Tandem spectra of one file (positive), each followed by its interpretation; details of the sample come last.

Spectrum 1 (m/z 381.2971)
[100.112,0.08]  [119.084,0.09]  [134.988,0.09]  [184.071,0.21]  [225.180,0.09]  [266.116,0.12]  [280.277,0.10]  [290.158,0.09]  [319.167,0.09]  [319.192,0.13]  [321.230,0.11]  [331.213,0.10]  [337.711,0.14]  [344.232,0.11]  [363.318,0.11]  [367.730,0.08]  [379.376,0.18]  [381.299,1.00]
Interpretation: By mass alone: 100.112 C6H14N+. Formula: undetermined. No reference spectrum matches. It comes off at 529 s.

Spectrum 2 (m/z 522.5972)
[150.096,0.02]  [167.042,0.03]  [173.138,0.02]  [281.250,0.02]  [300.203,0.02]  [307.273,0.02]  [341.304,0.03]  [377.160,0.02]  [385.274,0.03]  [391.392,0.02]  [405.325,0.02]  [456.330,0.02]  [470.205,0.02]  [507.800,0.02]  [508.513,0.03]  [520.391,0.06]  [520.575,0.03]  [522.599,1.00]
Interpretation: Best ion formula, uncertain: C36H76N+. It comes off at 693 s.

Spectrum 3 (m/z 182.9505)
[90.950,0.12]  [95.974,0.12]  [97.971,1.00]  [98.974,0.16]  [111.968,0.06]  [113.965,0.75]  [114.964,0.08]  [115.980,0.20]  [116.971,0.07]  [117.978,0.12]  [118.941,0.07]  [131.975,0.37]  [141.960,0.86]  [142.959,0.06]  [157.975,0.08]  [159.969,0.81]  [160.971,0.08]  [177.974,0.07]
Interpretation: Reads as inorganic or metal-containing ion. (p = 0.80). It comes off at 899 s.

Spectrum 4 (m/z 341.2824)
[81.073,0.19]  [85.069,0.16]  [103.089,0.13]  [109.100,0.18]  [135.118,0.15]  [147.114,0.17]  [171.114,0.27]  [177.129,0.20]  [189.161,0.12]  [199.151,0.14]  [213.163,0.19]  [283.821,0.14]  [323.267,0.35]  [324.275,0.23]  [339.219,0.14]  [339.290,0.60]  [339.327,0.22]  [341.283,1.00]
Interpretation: Ion formula C24H37O+; adduct and structure open. A better scan would help confirm this. Some main peaks are unassigned, so the spectrum may be mixed. It comes off at 486 s.

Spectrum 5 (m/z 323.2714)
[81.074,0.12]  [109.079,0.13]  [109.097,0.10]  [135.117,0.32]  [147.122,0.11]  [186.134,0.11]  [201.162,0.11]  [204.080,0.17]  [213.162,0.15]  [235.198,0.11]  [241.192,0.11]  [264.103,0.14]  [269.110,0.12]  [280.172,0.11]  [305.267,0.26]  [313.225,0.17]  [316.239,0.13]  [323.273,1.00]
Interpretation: By mass alone: 135.117 C10H15+. Formula: undetermined. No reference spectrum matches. It comes off at 485 s.

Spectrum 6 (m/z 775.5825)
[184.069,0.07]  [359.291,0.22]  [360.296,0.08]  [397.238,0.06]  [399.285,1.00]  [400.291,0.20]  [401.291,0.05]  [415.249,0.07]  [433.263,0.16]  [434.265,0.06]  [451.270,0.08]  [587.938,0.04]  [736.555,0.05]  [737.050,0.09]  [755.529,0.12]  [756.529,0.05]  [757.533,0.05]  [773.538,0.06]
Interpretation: Ion formula C48H80NaO6+; adduct and structure open. It comes off at 488 s.

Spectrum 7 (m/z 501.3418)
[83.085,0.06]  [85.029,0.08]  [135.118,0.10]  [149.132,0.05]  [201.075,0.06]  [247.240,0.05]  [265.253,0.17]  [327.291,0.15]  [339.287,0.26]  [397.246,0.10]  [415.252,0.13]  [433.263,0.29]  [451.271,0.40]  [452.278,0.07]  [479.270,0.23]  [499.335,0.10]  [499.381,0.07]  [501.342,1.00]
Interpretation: Best ion formula, uncertain: C27H49O8+. A better scan would help confirm this. It comes off at 492 s.

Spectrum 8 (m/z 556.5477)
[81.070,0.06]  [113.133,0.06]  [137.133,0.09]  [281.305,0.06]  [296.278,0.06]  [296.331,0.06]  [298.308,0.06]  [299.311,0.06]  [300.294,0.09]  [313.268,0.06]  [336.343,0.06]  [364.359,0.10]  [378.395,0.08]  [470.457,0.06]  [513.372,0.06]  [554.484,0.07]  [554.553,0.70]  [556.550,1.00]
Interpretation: By mass alone: 137.133 C10H17+, 113.133 C8H17+, 81.070 C6H9+. Formula: undetermined. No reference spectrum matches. It comes off at 848 s.

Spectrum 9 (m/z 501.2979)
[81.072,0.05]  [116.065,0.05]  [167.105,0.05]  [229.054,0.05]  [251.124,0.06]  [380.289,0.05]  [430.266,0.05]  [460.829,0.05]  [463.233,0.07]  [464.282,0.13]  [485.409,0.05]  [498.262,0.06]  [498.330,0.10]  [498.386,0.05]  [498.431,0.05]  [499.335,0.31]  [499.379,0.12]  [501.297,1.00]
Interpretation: Formula: undetermined. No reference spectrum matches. It comes off at 582 s.

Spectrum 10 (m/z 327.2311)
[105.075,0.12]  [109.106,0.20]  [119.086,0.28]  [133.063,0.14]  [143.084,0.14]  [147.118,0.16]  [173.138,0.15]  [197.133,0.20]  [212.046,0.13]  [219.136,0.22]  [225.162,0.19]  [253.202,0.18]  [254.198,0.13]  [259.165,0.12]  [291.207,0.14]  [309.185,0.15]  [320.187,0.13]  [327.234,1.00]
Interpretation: Best ion formula, uncertain: C22H31O2+. It comes off at 262 s.

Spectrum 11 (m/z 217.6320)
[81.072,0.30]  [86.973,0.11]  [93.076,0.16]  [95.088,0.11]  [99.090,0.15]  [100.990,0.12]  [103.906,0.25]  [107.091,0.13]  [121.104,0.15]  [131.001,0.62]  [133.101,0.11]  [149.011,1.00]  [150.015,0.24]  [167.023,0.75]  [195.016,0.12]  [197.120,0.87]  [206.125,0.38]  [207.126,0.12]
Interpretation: Formula: undetermined. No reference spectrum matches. It comes off at 539 s.

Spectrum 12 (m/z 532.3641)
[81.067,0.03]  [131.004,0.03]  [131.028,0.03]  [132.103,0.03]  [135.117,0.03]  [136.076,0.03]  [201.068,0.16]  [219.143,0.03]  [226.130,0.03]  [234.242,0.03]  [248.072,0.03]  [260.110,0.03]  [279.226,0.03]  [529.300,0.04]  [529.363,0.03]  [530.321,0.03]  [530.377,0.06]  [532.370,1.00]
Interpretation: By mass alone: 136.076 C8H10NO+, 135.117 C10H15+, 132.103 C6H14NO2+. Possible markers: 136.076 (tyrosine immonium). Formula: undetermined. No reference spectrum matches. It comes off at 446 s.

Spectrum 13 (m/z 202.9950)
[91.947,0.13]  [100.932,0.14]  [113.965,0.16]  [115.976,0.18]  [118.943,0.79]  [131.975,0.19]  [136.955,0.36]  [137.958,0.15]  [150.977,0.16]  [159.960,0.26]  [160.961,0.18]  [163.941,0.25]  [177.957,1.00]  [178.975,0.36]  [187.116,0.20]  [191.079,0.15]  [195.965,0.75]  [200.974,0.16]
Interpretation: Reads as inorganic or metal-containing ion. (p = 0.65). It comes off at 900 s.

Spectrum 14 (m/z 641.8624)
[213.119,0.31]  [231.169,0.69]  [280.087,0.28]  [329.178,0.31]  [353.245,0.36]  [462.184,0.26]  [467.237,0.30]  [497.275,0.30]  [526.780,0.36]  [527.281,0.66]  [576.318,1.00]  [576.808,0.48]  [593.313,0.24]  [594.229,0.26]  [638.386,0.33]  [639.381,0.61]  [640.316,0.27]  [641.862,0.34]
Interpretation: Formula: undetermined. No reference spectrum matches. It comes off at 260 s.

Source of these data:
Organism or sample type: Mus musculus
Mass spectrometer: maXis
Study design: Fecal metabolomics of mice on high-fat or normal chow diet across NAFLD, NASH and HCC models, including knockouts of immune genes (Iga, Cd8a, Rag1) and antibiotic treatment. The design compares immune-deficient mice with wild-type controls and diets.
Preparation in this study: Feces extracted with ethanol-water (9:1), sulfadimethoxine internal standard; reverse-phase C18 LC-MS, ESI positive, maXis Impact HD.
Sample: extract: ethanol-water (9:1); health: NASH driven HCC, TGFbrko; material: feces; antibiotics: none; treatment: high-fat diet; time: 5 months; method: reverse phase C18, ESI positive, maXis Impact HD; strain: FVB
Project: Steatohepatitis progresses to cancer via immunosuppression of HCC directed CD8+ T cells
